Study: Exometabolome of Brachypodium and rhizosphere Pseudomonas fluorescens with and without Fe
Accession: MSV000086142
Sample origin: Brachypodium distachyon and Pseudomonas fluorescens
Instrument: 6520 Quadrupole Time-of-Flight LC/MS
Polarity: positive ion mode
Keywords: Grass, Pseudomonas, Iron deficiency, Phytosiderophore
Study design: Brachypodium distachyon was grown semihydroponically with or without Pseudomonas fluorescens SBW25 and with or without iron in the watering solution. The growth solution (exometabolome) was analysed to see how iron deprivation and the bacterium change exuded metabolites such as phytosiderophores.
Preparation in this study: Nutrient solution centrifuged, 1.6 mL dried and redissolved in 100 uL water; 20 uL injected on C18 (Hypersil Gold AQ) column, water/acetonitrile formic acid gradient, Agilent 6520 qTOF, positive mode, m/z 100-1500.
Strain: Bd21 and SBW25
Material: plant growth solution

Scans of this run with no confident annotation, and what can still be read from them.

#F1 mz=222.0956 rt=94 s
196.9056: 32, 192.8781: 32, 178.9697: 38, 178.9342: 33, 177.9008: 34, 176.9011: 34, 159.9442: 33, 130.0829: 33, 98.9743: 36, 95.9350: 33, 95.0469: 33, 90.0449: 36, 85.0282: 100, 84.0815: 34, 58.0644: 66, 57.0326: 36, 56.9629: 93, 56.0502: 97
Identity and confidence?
Ion formula probably C8H16NO6+. Much of the strong signal is not assigned to this ion.

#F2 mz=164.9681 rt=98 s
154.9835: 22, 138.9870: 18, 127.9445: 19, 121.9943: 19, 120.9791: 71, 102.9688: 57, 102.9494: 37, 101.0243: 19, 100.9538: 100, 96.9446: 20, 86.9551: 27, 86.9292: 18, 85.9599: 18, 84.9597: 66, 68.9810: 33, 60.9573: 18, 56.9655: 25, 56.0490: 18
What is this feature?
Precursor loses CO2 to 120.9791.

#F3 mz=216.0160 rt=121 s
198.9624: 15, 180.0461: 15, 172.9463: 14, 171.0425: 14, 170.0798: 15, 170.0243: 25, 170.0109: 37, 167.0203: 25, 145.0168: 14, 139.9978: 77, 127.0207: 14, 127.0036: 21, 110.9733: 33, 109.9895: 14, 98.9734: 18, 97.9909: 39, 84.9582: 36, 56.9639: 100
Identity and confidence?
Precursor loses CH2O2 to 170.0109.
